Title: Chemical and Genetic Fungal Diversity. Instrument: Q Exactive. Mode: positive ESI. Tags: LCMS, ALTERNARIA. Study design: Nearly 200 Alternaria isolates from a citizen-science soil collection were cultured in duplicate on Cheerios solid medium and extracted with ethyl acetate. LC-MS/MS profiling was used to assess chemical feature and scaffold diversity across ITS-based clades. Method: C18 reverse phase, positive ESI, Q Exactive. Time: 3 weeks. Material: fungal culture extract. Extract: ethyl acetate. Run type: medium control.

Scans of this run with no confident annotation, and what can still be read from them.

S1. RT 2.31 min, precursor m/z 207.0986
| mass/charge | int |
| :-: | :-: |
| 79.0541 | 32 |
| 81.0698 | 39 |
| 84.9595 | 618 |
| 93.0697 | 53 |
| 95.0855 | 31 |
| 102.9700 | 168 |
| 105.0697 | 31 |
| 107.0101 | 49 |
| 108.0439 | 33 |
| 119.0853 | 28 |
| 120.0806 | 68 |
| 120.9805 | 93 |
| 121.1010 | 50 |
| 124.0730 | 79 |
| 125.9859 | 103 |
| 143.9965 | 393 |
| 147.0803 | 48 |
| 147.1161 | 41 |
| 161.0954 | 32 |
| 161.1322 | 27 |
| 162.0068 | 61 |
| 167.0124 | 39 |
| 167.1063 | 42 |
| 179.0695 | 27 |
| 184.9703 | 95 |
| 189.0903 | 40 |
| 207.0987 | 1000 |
Fragments with one fitting formula: 93.0697 C7H9+, 81.0698 C6H9+, 79.0541 C6H7+.

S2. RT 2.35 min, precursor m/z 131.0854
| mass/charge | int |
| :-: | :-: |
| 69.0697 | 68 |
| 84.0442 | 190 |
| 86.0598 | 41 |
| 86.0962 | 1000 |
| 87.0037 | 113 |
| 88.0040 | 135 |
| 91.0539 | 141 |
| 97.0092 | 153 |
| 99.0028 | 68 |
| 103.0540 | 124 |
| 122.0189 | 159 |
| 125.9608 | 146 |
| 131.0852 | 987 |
Neutral losses: C2H4 to 103.0540. Fragments with one fitting formula: 103.0540 C8H7+, 91.0539 C7H7+.

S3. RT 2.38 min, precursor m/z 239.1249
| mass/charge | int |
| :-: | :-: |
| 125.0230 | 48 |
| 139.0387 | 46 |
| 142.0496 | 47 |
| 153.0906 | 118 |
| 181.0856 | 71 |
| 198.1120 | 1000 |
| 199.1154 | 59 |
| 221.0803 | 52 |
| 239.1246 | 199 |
Best ion formula, uncertain: C11H20NaO4+. This ion alone may not settle the call. Some main peaks are unassigned, so the spectrum may be mixed.

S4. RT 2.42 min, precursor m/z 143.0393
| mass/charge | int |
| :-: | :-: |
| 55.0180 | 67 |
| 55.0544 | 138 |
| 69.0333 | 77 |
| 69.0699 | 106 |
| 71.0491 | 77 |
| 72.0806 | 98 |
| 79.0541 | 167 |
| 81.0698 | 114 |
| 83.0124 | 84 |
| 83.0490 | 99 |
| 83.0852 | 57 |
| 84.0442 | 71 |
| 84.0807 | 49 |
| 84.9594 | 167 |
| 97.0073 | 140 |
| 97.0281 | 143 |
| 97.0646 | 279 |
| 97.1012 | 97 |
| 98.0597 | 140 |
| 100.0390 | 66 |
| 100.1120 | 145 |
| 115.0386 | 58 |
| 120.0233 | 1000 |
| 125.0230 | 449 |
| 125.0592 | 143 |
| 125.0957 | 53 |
Fragments with one fitting formula: 98.0597 C5H8NO+, 97.0646 C6H9O+, 84.0442 C4H6NO+, 83.0490 C5H7O+, 81.0698 C6H9+, 79.0541 C6H7+, 71.0491 C4H7O+, 69.0699 C5H9+, 69.0333 C4H5O+.

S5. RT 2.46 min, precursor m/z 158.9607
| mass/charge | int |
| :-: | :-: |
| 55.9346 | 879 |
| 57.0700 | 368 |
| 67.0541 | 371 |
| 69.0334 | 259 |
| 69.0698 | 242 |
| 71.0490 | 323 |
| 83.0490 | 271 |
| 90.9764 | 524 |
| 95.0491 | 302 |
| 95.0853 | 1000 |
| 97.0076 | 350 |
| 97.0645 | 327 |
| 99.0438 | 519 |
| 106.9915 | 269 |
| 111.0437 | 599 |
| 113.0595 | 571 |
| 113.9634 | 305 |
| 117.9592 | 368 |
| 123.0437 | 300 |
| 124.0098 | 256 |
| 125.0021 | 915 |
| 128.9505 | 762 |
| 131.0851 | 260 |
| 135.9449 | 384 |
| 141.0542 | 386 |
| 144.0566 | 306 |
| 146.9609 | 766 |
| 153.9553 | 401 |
Probably not a sample metabolite as such: iron adduct ion, FeC3H5NO3+. (p = 0.97)

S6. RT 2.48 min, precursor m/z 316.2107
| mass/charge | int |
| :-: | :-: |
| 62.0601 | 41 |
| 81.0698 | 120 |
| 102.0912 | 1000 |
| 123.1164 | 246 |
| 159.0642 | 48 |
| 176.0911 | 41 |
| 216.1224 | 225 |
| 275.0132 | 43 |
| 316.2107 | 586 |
[M+H]+ of C16H29NO5; best candidate, uncertain: COC(=O)CCC(=O)OCCN1C(C)(C)CC(O)CC1(C)C. Likely class: Fatty Acyls. (p = 0.59).
Candidates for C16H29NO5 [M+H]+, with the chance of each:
  COC(=O)CCC(=O)OCCN1C(C)(C)CC(O)CC1(C)C: 0.59
  C=C(CC(=O)OC)OOCCN1C(C)(C)CC(O)CC1(C)C: 0.07
  COC(=O)CCC(=O)OCCN1C(C)(C)CCC(O)C1(C)C: 0.05
  other: 0.29
Fragment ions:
  316.2107 precursor
  216.1224 C10H18NO4+
  176.0911 C7H14NO4+
  159.0642 C7H11O4+
  123.1164 C9H15+
  102.0912 C5H12NO+
  81.0698 C6H9+
  62.0601 C2H8NO+

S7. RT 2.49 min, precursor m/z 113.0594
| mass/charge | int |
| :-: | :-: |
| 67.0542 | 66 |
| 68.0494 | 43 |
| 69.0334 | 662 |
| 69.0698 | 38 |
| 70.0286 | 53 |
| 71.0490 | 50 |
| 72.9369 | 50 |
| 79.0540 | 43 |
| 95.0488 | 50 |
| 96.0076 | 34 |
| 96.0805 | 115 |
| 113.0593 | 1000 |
[M+H-H2O]+ of C6H10O3; best candidate, uncertain: (Hydroxyethyl)methacrylate, C=C(C)C(=O)OCCO. (p = 0.66).
Candidates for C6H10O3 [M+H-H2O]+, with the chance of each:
  (Hydroxyethyl)methacrylate, C=C(C)C(=O)OCCO: 0.66
  other: 0.34
Fragment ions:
  113.0593 precursor
  95.0488 C6H7O+
  71.0490 C4H7O+
  69.0698 C5H9+
  69.0334 C4H5O+
  67.0542 C5H7+

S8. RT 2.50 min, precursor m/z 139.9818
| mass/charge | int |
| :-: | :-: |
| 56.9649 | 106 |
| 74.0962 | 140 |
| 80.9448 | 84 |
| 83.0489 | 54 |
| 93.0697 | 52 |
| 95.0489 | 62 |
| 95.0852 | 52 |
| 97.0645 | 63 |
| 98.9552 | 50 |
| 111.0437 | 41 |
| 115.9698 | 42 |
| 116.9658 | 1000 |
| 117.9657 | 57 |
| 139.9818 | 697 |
Unassigned.

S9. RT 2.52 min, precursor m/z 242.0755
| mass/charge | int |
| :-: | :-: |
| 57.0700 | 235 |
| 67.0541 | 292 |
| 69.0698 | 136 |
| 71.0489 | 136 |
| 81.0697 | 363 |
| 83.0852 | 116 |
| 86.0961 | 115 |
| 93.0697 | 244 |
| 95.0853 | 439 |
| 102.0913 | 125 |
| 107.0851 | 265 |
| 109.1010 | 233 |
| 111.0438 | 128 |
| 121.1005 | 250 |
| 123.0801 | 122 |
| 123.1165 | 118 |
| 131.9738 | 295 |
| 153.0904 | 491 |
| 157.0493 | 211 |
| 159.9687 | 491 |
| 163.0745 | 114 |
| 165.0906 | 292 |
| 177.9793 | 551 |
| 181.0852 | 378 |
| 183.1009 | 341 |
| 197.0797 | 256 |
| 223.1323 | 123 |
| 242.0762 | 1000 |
Fragments with one fitting formula: 157.0493 C7H9O4+, 111.0438 C6H7O2+, 71.0489 C4H7O+, 57.0700 C4H9+.

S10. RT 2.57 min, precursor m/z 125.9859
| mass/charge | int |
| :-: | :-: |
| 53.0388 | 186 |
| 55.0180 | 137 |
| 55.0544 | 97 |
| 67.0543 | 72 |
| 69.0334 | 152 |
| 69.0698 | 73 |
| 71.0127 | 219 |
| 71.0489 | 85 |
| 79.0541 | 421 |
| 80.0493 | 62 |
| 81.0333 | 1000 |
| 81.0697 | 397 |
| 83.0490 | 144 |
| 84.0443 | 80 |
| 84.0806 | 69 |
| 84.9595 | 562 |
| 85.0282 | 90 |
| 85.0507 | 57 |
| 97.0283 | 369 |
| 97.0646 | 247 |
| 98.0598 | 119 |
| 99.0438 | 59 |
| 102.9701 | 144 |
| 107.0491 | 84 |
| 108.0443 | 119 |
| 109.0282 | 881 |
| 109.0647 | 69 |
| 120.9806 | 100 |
Unknown.

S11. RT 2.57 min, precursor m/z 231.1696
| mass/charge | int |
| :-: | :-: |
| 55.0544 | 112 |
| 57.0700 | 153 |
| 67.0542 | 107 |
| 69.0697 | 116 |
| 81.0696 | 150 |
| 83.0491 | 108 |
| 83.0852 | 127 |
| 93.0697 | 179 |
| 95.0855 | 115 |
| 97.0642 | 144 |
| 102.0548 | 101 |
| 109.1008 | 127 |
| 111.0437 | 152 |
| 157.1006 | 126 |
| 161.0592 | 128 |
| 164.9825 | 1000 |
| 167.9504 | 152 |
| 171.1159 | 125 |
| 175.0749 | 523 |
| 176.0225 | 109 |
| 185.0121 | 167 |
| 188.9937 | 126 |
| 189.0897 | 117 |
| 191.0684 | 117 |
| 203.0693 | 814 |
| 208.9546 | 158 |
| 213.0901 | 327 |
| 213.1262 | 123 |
The ion is C11H23N2O3+. A better scan would help confirm this.

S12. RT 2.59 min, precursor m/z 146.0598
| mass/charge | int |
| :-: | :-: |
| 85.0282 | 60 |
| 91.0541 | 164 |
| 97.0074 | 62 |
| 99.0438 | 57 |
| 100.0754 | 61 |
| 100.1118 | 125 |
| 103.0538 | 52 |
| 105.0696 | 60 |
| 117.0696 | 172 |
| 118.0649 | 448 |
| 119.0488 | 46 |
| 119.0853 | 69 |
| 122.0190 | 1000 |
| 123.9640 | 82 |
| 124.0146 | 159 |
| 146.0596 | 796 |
Best ion formula, uncertain: C9H8NO+. Some main peaks are unassigned, so the spectrum may be mixed.

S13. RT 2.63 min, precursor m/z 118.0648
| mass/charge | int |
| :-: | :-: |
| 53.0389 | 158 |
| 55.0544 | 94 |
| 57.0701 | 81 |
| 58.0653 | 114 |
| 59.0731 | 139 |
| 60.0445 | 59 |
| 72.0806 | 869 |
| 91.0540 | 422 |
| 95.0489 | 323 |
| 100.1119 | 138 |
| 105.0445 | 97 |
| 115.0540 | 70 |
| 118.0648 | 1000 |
Best ion formula, uncertain: C8H8N+.

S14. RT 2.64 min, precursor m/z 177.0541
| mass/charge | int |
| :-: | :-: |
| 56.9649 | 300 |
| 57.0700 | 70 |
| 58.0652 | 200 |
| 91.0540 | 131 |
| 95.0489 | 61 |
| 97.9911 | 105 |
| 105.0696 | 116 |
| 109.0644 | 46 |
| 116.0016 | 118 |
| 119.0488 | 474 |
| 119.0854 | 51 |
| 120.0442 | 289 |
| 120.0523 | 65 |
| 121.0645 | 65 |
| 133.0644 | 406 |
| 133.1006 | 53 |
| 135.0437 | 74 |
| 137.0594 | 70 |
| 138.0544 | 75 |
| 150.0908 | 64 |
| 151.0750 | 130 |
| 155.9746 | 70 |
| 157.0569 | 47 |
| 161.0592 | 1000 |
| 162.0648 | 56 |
The ion is C10H9O3+. A better scan would help confirm this.

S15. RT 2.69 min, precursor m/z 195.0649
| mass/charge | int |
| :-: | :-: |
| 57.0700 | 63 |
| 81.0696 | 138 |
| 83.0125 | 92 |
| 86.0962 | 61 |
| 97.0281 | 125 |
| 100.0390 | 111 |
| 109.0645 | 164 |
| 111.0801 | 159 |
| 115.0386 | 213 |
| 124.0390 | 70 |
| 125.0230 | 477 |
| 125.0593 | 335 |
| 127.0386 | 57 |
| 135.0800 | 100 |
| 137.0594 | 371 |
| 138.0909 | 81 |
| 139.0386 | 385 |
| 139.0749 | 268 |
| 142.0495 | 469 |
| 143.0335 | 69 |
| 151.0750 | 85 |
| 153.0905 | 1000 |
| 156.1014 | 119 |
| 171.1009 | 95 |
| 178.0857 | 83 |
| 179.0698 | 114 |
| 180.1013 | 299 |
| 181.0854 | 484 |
C10H11O4+; most likely C10H10O4 as [M+H]+. No structure assigned. (p = 0.80).
Fragment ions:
  151.0750 C9H11O2+
  143.0335 C6H7O4+
  139.0749 C8H11O2+
  139.0386 C7H7O3+
  137.0594 C8H9O2+
  127.0386 C6H7O3+
  125.0593 C7H9O2+
  125.0230 C6H5O3+
  115.0386 C5H7O3+
  111.0801 C7H11O+
  109.0645 C7H9O+
  97.0281 C5H5O2+
  83.0125 C4H3O2+
  81.0696 C6H9+
